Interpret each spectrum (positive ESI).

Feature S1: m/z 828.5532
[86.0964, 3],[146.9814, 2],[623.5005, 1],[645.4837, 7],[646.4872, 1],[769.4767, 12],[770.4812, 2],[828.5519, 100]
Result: Ion C46H80NNaO8P+, likely [M+Na]+ of C46H80NO8P; structure open. Class: Glycerophospholipids. (p = 0.88). Elutes at 3677 s.
Fragment ions: 86.0964: C5H12N+; 146.9814: C2H5NaO4P+; 769.4767: C43H71NaO8P+ (loss of C3H9N); 828.5519: precursor

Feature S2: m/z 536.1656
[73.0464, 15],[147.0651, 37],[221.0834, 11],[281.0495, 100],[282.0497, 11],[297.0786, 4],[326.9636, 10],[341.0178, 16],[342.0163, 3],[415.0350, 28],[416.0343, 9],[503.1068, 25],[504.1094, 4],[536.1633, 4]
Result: Reads as siloxane background ion. (p = 0.95). Elutes at 3659 s.

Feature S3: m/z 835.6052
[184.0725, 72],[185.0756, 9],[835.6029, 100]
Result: Probably PC 40:6, C48H84NO8P, as [M+H]+. The selected precursor is its M+1 isotope peak. (p = 0.87). Elutes at 3752 s.

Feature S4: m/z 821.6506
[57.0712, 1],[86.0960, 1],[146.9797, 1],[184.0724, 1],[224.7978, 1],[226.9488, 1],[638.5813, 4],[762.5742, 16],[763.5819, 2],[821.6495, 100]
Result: Probably SM 41:2;O2, C46H91N2O6P, as [M+Na]+. (p = 0.83). Elutes at 3835 s.
Fragment ions: 86.0960: C5H12N+; 638.5813: C41H77NNaO2+; 762.5742: C43H82NNaO6P+ (loss of C3H9N); 821.6495: precursor

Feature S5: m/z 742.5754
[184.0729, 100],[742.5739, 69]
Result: Ion C42H81NO7P+, likely [M+H]+ of C42H80NO7P; structure open. Class: Glycerophospholipids. (p = 0.82). Elutes at 3729 s.
Fragment ions: 184.0729: C5H15NO4P+; 742.5739: precursor

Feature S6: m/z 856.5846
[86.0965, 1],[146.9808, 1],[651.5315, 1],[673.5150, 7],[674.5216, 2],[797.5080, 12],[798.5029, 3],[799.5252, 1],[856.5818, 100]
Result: Ion C48H84NNaO8P+, likely [M+Na]+ of C48H84NO8P; structure open. Class: Glycerophospholipids. (p = 0.86). Elutes at 3753 s.
Fragment ions: 86.0965: C5H12N+; 146.9808: C2H5NaO4P+; 674.5216: C39H74NNaO4P+; 797.5080: C45H75NaO8P+ (loss of C3H9N); 798.5029: C44H74NNaO8P+ (loss of C4H10); 799.5252: C45H77NaO8P+ (loss of C3H7N); 856.5818: precursor

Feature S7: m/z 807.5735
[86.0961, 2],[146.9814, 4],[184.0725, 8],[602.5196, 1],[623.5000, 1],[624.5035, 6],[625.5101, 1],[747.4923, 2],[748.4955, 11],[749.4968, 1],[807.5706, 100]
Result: Tentatively the lipid PC 36:3 (C44H82NO8P, [M+Na]+). The selected precursor is its M+1 isotope peak. (p = 0.59). Elutes at 3722 s.

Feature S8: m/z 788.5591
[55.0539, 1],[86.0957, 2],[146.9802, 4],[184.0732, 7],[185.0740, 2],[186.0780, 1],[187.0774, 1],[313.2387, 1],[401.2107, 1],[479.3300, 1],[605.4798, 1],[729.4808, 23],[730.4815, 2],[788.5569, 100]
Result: Probably PC O-36:5, C44H80NO7P, as [M+Na]+. (p = 0.86). Elutes at 3727 s.
Fragment ions: 86.0957: C5H12N+; 729.4808: C41H71NaO7P+ (loss of C3H9N); 788.5569: precursor

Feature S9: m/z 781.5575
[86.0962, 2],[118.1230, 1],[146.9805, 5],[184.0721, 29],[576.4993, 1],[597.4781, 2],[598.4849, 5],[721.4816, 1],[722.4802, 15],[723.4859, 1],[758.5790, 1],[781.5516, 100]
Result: Mass differences fit C3H9N to 722.4802. Small ions: 86.0962 C5H12N+. Elutes at 3715 s.

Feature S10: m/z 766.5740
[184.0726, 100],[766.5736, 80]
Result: Best ion formula, uncertain: C44H81NO7P+. Class: Glycerophospholipids. Another ion of the same compound would help confirm this. (p = 0.83). Elutes at 3725 s.
Fragment ions: 184.0726: C5H15NO4P+; 766.5736: precursor

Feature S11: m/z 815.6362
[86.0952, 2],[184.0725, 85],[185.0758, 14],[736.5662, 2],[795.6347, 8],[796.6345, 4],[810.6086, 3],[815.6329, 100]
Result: [M+H]+ of PC 38:2, C46H88NO8P. The selected precursor is its M+1 isotope peak. (p = 0.93). Elutes at 3830 s.

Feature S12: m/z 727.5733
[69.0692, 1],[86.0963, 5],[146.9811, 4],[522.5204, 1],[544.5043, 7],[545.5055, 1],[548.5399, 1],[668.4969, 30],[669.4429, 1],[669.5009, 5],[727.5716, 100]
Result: Ion C39H81N2NaO6P+, likely [M+Na]+ of C39H81N2O6P; structure open. (p = 0.82). Elutes at 3691 s.
Fragment ions: 86.0963: C5H12N+; 146.9811: C2H5NaO4P+; 544.5043: C34H67NNaO2+; 668.4969: C36H72NNaO6P+ (loss of C3H9N); 727.5716: precursor

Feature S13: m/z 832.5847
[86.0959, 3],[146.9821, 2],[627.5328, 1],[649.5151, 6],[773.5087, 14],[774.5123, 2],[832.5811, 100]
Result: Mass differences fit C3H9N to 773.5087. Small ions: 86.0959 C5H12N+. Commonly read as 86.0959 (leucine or isoleucine immonium), though other structures fit. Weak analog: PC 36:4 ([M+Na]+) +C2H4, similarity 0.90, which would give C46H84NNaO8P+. Elutes at 3745 s.

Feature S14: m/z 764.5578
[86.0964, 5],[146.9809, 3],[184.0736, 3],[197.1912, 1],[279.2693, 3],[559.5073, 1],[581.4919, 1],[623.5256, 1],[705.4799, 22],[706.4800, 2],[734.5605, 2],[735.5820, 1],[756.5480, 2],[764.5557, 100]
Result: Best ion formula, uncertain: C42H80NNaO7P+. Class: Glycerophospholipids. (p = 0.57). Elutes at 3733 s.
Fragment ions: 86.0964: C5H12N+; 146.9809: C2H5NaO4P+; 279.2693: C19H35O+; 705.4799: C39H71NaO7P+ (loss of C3H9N); 706.4800: C38H70NNaO7P+ (loss of C4H10); 764.5557: precursor

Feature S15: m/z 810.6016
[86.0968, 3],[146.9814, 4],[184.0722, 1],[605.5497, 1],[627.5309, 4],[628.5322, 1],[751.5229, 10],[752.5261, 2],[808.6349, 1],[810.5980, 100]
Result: Best ion formula, uncertain: C44H86NNaO8P+. Another ion of the same compound would help confirm this. (p = 0.78). Elutes at 3806 s.
Fragment ions: 86.0968: C5H12N+; 146.9814: C2H5NaO4P+; 751.5229: C41H77NaO8P+ (loss of C3H9N); 810.5980: precursor

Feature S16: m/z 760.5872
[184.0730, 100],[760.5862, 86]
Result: Ion C42H83NO8P+, likely [M+H]+ of C42H82NO8P; structure open. Class: Glycerophospholipids. (p = 0.87). Elutes at 3740 s.
Fragment ions: 184.0730: C5H15NO4P+; 760.5862: precursor

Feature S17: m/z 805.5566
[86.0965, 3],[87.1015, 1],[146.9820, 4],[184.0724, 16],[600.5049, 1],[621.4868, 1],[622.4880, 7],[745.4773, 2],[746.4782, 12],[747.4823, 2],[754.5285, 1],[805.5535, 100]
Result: Best ion formula, uncertain: C44H80NNaO8P+. The selected precursor is its M+1 isotope peak. (p = 0.81). Elutes at 3686 s.

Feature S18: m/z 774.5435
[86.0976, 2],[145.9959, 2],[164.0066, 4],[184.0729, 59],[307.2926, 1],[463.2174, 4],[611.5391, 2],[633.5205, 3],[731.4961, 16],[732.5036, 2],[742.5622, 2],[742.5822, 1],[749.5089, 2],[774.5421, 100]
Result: Best ion formula, uncertain: C43H78NNaO7P+. Class: Glycerophospholipids. Another ion of the same compound would help confirm this. (p = 0.88). Elutes at 3766 s.
Fragment ions: 731.4961: C41H73NaO7P+ (loss of C2H5N); 774.5421: precursor

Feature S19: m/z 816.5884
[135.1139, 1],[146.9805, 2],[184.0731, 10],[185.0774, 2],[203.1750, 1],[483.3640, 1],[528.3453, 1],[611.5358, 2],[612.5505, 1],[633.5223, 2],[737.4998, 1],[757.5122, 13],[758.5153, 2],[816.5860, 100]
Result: Probably PC O-38:5, C46H84NO7P, as [M+Na]+. (p = 0.81). Elutes at 3783 s.
Fragment ions: 146.9805: C2H5NaO4P+; 528.3453: C28H51NO6P+; 612.5505: C44H70N+; 757.5122: C43H75NaO7P+ (loss of C3H9N); 816.5860: precursor

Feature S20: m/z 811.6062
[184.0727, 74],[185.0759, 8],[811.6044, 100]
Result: Probably PC 38:4, C46H84NO8P, as [M+H]+. The selected precursor is its M+1 isotope peak. (p = 0.89). Elutes at 3754 s.

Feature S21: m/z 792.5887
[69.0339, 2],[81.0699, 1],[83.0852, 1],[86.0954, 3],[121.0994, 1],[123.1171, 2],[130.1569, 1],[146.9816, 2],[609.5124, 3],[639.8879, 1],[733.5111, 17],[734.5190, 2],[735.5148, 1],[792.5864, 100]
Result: Small ions: 123.1171 C9H15+, 86.0954 C5H12N+, 69.0339 C4H5O+. Commonly read as 86.0954 (leucine or isoleucine immonium), though other structures fit. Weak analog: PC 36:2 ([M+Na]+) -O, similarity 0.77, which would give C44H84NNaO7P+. Elutes at 3793 s.

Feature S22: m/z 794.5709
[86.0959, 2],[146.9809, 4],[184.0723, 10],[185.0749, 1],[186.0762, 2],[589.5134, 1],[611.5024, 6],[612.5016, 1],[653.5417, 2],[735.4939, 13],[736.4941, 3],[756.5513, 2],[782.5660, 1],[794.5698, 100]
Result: Best ion formula, uncertain: C43H82NNaO8P+. (p = 0.67). Elutes at 3735 s.
Fragment ions: 86.0959: C5H12N+; 146.9809: C2H5NaO4P+; 589.5134: C36H70NaO4+; 735.4939: C40H73NaO8P+ (loss of C3H9N); 794.5698: precursor

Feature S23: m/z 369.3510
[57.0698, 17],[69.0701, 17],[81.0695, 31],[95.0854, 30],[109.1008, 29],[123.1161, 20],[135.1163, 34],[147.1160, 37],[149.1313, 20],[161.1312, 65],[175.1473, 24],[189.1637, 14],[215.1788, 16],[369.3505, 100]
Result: Tentatively 5-beta-cholestan-3-beta,6-beta-diol, CC(C)CCCC(C)C1CCC2C3CC(O)C4CC(O)CCC4(C)C3CCC12C or a related isomer (C27H48O2, [M+H-2H2O]+). Class: Steroids and steroid derivatives. (p = 0.67). Elutes at 3666 s.
Candidates, with the chance of each: Cholesterol, CC(C)CCCC(C)C1CCC2C3CC=C4CC(O)CCC4(C)C3CCC12C as [M+H-H2O]+ (0.30); 5-beta-cholestan-3-beta,6-beta-diol, CC(C)CCCC(C)C1CCC2C3CC(O)C4CC(O)CCC4(C)C3CCC12C as [M+H-2H2O]+ (0.05); other (0.65)
Fragment ions: 57.0698: C4H9+; 69.0701: C5H9+; 81.0695: C6H9+; 95.0854: C7H11+; 109.1008: C8H13+; 123.1161: C9H15+; 135.1163: C10H15+; 147.1160: C11H15+; 149.1313: C11H17+; 161.1312: C12H17+; 175.1473: C13H19+; 189.1637: C14H21+; 215.1788: C16H23+; 369.3505: precursor

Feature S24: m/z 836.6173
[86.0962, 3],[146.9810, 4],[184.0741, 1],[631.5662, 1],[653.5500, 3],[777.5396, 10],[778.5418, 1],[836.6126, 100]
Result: Best ion formula, uncertain: C46H88NNaO8P+. Class: Glycerophospholipids. (p = 0.65). Elutes at 3826 s.
Fragment ions: 86.0962: C5H12N+; 146.9810: C2H5NaO4P+; 631.5662: C41H75O4+; 777.5396: C43H79NaO8P+ (loss of C3H9N); 836.6126: precursor

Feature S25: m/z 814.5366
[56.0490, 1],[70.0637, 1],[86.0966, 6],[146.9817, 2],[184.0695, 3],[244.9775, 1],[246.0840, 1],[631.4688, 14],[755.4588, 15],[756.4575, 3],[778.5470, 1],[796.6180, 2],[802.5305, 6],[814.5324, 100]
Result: Ion C45H78NNaO8P+, likely [M+Na]+ of C45H78NO8P; structure open. Class: Glycerophospholipids. (p = 0.76). Elutes at 3670 s.
Fragment ions: 56.0490: C3H6N+; 86.0966: C5H12N+; 146.9817: C2H5NaO4P+; 755.4588: C42H69NaO8P+ (loss of C3H9N); 756.4575: C41H68NNaO8P+ (loss of C4H10); 814.5324: precursor

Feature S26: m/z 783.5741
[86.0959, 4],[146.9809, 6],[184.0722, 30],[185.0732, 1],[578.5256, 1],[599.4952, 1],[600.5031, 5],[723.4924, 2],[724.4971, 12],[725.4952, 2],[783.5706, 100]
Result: Best ion formula, uncertain: C42H82NNaO8P+. Class: Glycerophospholipids. The selected precursor is its M+1 isotope peak. (p = 0.79). Elutes at 3748 s.

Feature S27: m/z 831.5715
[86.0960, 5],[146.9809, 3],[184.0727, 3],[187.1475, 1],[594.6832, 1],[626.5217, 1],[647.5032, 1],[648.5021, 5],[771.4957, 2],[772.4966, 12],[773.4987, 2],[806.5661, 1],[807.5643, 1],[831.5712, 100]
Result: Mass differences fit C3H9N to 772.4966. Small ions: 86.0960 C5H12N+. Elutes at 3719 s.

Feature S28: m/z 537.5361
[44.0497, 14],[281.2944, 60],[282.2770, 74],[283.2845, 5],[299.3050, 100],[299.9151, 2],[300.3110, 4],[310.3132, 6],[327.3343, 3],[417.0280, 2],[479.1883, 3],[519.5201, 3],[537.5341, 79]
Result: Tentatively N-[2-(hexadecanoylamino)ethyl]hexadecanamide, CCCCCCCCCCCCCCCC(=O)NCCNC(=O)CCCCCCCCCCCCCCC or a related isomer (C34H68N2O2, [M+H]+). Class: Fatty Acyls. (p = 0.65). Elutes at 3735 s.
Candidates for C34H68N2O2 [M+H]+, with the chance of each: N-[2-(hexadecanoylamino)ethyl]hexadecanamide, CCCCCCCCCCCCCCCC(=O)NCCNC(=O)CCCCCCCCCCCCCCC (0.65); other (0.35)
Fragment ions: 44.0497: C2H6N+; 281.2944: C18H37N2+; 282.2770: C18H36NO+; 299.3050: C18H39N2O+; 537.5341: precursor

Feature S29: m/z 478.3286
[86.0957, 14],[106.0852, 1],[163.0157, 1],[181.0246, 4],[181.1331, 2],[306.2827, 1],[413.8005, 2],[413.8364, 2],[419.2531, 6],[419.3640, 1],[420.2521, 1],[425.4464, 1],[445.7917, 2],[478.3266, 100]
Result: Probably LPC 16:0, C24H50NO7P, as [M+H-H2O]+. (p = 0.82). Elutes at 3709 s.
Fragment ions: 86.0957: C5H12N+; 106.0852: C4H12NO2+; 163.0157: C5H8O4P+; 419.2531: C21H40O6P+ (loss of C3H9N); 420.2521: C20H39NO6P+ (loss of C4H10); 478.3266: precursor

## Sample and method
Source: Homo sapiens
MS platform: 6545 Q-TOF LC/MS
Project: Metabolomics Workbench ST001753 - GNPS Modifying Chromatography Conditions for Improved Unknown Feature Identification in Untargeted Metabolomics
